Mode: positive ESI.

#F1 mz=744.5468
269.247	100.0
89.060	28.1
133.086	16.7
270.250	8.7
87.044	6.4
Ion C37H78NO13+, likely [M+NH4]+ of C37H74O13; structure open. Eluted at 7.4 min.
Candidates for C37H74O13 [M+NH4]+, with the chance of each: CCCCCCCCCCCCCCC(=O)OCCOCCOCCOCCOCCOCCOCCOCCOCCOCCOCCO (in silico) (0.19); other (0.81)
Fragment ions: m/z 87.044 C4H7O2+; m/z 89.060 C4H9O2+; m/z 269.247 C17H33O2+

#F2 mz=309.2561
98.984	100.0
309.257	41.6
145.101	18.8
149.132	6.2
Ion formula probably C23H33+. May be an in-source fragment. Some main peaks are unassigned, so the spectrum may be mixed. Eluted at 5.4 min.

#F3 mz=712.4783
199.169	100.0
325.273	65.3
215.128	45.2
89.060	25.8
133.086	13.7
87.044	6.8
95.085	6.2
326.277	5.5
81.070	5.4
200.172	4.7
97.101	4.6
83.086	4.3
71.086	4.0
Ion formula probably C35H70NO13+. Eluted at 6.8 min.
Candidates for C35H66O13 [M+NH4]+, with the chance of each: CCCCCCCCCC(=O)OCCOCCOCCOCCOCCOCCOCCOCCOC(=O)CCCCCCCC(=O)O (in silico) (0.14); C=CC(=O)OCCOCCOCCOCCOCCOCCOCCOCCOCCOCCOC(=O)CCCCCCCCCCC (0.03); other (0.83)
Fragment ions: m/z 71.086 C5H11+; m/z 81.070 C6H9+; m/z 83.086 C6H11+; m/z 87.044 C4H7O2+; m/z 89.060 C4H9O2+; m/z 95.085 C7H11+; m/z 97.101 C7H13+; m/z 199.169 C12H23O2+; m/z 215.128 C11H19O4+; m/z 325.273 C20H37O3+

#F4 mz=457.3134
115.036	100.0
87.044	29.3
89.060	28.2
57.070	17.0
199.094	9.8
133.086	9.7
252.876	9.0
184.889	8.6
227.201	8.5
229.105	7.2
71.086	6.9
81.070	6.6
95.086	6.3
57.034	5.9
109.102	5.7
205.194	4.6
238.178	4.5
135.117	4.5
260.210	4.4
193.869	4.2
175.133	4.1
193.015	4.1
Low-mass fragments fit 109.102 C8H13+, 95.086 C7H11+, 89.060 C4H9O2+, 87.044 C4H7O2+, 81.070 C6H9+, 71.086 C5H11+, 57.070 C4H9+, 57.034 C3H5O+. Eluted at 7.4 min.

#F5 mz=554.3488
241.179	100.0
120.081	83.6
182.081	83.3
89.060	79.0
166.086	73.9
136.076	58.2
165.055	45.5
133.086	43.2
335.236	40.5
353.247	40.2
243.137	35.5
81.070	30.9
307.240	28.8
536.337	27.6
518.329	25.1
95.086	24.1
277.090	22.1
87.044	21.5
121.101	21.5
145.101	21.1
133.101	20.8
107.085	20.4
Ion formula probably C33H48NO6+. This scan alone may not settle the call. Eluted at 5.0 min.
Fragment ions: m/z 81.070 C6H9+; m/z 87.044 C4H7O2+; m/z 95.086 C7H11+; m/z 107.085 C8H11+; m/z 120.081 C8H10N+; m/z 121.101 C9H13+; m/z 136.076 C8H10NO+; m/z 145.101 C11H13+; m/z 165.055 C9H9O3+; m/z 166.086 C9H12NO2+; m/z 182.081 C9H12NO3+; m/z 241.179 C14H25O3+; m/z 243.137 C16H19O2+; m/z 335.236 C24H31O+; m/z 353.247 C24H33O2+; m/z 536.337 C33H46NO5+ (H2O lost)

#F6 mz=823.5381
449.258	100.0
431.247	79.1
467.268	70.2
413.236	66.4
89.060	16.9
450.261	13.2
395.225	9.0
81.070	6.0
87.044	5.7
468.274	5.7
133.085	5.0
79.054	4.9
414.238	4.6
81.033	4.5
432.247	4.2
Low-mass fragments fit 89.060 C4H9O2+, 87.044 C4H7O2+, 81.070 C6H9+. Eluted at 5.1 min.

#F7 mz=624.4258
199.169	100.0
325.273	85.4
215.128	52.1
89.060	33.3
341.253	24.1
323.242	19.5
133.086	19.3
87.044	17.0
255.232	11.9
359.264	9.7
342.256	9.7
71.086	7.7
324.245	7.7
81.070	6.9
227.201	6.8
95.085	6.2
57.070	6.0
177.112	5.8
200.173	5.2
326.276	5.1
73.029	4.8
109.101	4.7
Low-mass fragments fit 95.085 C7H11+, 89.060 C4H9O2+, 87.044 C4H7O2+, 81.070 C6H9+, 71.086 C5H11+, 57.070 C4H9+. Eluted at 6.8 min.

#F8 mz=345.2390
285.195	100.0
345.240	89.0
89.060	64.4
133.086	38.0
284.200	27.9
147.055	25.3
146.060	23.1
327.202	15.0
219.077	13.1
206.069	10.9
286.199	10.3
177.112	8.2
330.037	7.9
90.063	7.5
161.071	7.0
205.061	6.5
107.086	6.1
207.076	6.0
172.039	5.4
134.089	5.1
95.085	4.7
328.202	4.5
Low-mass fragments fit 107.086 C8H11+, 89.060 C4H9O2+. Eluted at 5.1 min.

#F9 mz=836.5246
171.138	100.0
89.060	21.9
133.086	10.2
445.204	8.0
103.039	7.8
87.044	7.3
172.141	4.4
Ion C38H78NO18+, likely [M+NH4]+ of C38H74O18; structure open. Class: Carboxylic acids and derivatives. Eluted at 5.3 min.
Candidates for C38H74O18 [M+NH4]+, with the chance of each: CCCCCCCC(=O)OCCOCCOCCOCCOCCOCCOCCOCCOCCOCCOCCOCCOCCOCCOCC(=O)O (in silico) (0.09); CC(C)(C)OC(=O)COCCOCCOCCOCCOCCOCCOCCOCCOCCOCCOCCOCCOCCOCC(=O)OC(C)(C)C (0.04); CCCCC(CC)C(=O)OCCOCCOCCOCCOCCOCCOCCOCCOCCOCCOCCOCCOCCOCCOCC(=O)O (in silico) (0.03); other (0.84)
Fragment ions: m/z 87.044 C4H7O2+; m/z 89.060 C4H9O2+; m/z 103.039 C4H7O3+; m/z 171.138 C10H19O2+

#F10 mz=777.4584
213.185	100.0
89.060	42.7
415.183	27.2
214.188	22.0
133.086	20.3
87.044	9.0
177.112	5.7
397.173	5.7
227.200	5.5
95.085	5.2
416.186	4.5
Low-mass fragments fit 95.085 C7H11+, 89.060 C4H9O2+, 87.044 C4H7O2+. Eluted at 6.2 min.

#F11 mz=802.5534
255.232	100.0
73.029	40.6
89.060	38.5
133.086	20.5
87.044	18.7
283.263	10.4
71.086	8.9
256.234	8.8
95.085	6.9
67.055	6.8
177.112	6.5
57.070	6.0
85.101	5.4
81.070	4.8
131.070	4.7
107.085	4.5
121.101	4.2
Low-mass fragments fit 95.085 C7H11+, 89.060 C4H9O2+, 87.044 C4H7O2+, 85.101 C6H13+, 73.029 C3H5O2+, 71.086 C5H11+, 67.055 C5H7+, 57.070 C4H9+. Eluted at 7.6 min.

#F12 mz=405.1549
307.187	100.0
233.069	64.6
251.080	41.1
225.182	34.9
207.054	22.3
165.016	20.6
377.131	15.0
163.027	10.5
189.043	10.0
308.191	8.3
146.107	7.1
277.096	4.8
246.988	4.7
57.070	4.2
Ion C16H30NaO8S+, likely [M+Na]+ of C16H30O8S; structure open. Eluted at 5.0 min.
Candidates for C16H30O8S [M+Na]+, with the chance of each: 4-(2-decoxyethoxy)-4-oxo-3-sulfobutanoic acid, CCCCCCCCCCOCCOC(=O)C(CC(=O)O)S(=O)(=O)O (0.15); CCCCCCCCCCOCCOC(=O)CC(C(=O)O)S(=O)(=O)O (in silico) (0.07); 4-(3-nonoxypropoxy)-4-oxo-3-sulfobutanoic acid, CCCCCCCCCOCCCOC(=O)C(CC(=O)O)S(=O)(=O)O (0.03); other (0.75)
Fragment ions: m/z 57.070 C4H9+; m/z 225.182 C12H26NaO2+; m/z 246.988 C6H8NaO7S+; m/z 307.187 C16H28NaO4+ (H2O4S lost)

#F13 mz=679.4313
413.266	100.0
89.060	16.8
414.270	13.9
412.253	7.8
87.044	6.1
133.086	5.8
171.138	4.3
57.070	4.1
Low-mass fragments fit 89.060 C4H9O2+, 87.044 C4H7O2+. Ranked ion formulas (unconfirmed): C38H64O8P+ (90% of fragment height). Eluted at 5.4 min.

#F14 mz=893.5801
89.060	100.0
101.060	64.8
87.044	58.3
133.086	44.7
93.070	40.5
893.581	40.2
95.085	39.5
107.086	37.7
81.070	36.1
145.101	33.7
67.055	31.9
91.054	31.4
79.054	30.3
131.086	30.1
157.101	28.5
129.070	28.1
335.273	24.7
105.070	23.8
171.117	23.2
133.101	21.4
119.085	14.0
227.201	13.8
Low-mass fragments fit 171.117 C13H15+, 157.101 C12H13+, 145.101 C11H13+, 131.086 C10H11+, 129.070 C10H9+, 119.085 C9H11+, 107.086 C8H11+, 105.070 C8H9+, 101.060 C5H9O2+, 95.085 C7H11+, 93.070 C7H9+, 91.054 C7H7+, 89.060 C4H9O2+, 87.044 C4H7O2+, 81.070 C6H9+, 79.054 C6H7+, 67.055 C5H7+. Eluted at 7.0 min.

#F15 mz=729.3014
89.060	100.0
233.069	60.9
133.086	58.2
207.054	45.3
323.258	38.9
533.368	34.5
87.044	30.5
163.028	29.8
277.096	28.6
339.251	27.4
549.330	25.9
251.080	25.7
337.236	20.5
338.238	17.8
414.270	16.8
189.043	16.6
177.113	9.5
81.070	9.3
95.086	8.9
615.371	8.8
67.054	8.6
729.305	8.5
Low-mass fragments fit 95.086 C7H11+, 89.060 C4H9O2+, 87.044 C4H7O2+, 81.070 C6H9+, 67.054 C5H7+. Eluted at 5.4 min.

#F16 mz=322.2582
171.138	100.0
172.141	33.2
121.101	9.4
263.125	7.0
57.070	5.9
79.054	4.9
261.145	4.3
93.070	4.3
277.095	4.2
Low-mass fragments fit 121.101 C9H13+, 57.070 C4H9+. Eluted at 5.0 min.

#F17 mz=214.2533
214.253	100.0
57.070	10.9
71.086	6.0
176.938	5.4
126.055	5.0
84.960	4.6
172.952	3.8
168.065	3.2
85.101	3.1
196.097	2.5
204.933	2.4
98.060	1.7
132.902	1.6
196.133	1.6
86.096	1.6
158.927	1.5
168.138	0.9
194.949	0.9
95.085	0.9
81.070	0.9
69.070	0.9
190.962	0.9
Ion formula probably C14H32N+. Eluted at 5.9 min.

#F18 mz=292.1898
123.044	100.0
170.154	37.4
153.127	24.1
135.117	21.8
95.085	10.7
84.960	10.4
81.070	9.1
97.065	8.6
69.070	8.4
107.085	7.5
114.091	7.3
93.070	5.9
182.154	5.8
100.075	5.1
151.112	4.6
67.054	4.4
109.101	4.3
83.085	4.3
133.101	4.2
[M+H]+ of C17H25NO3; best candidate, uncertain: N-[(3,4-dihydroxyphenyl)methyl]-8-methylnon-6-enamide, CC(C)C=CCCCCC(=O)NCc1ccc(O)c(O)c1. Eluted at 4.9 min.
Candidates for C17H25NO3 [M+H]+, with the chance of each: N-[(3,4-dihydroxyphenyl)methyl]-8-methylnon-6-enamide, CC(C)C=CCCCCC(=O)NCc1ccc(O)c(O)c1 (0.60); other (0.40)
Fragment ions: m/z 67.054 C5H7+; m/z 69.070 C5H9+; m/z 81.070 C6H9+; m/z 83.085 C6H11+; m/z 93.070 C7H9+; m/z 95.085 C7H11+; m/z 97.065 C6H9O+; m/z 100.075 C5H10NO+; m/z 107.085 C8H11+; m/z 109.101 C8H13+; m/z 114.091 C6H12NO+; m/z 123.044 C7H7O2+; m/z 135.117 C10H15+; m/z 151.112 C10H15O+; m/z 153.127 C10H17O+; m/z 170.154 C10H20NO+; m/z 182.154 C11H20NO+

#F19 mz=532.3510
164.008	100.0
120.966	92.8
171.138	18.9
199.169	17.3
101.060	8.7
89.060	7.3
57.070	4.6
Likely CC(C)CCCC(C)C1CCC2C3CC=C4CC(OP(=O)(O)OCCN)CCC4(C)C3CCC12C (C29H52NO4P, [M+Na]+). Eluted at 7.6 min.

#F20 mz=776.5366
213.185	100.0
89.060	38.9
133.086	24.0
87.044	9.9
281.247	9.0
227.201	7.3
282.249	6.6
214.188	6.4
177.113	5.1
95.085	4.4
Low-mass fragments fit 89.060 C4H9O2+, 87.044 C4H7O2+. Eluted at 6.2 min.

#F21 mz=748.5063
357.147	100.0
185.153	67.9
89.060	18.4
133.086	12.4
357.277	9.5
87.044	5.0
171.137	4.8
Low-mass fragments fit 89.060 C4H9O2+. Ranked ion formulas (unconfirmed): C35H74NO15+ (94% of fragment height). Eluted at 5.6 min.

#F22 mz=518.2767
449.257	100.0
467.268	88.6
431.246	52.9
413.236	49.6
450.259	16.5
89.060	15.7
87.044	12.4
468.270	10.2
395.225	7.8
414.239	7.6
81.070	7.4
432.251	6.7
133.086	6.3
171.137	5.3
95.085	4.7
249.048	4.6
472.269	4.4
Ion formula probably C28H40NO8+. This spectrum alone may not be enough to confirm it. Eluted at 5.1 min.

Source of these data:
Organism or sample type: Homo sapiens
Mass spectrometer: Q Exactive
Study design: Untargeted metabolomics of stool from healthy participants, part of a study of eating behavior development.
Run details: material: stool; extract: ethanol-water (9:1); method: C18 RP-UHPLC, Q Exactive, positive mode; clinical group: healthy
Study: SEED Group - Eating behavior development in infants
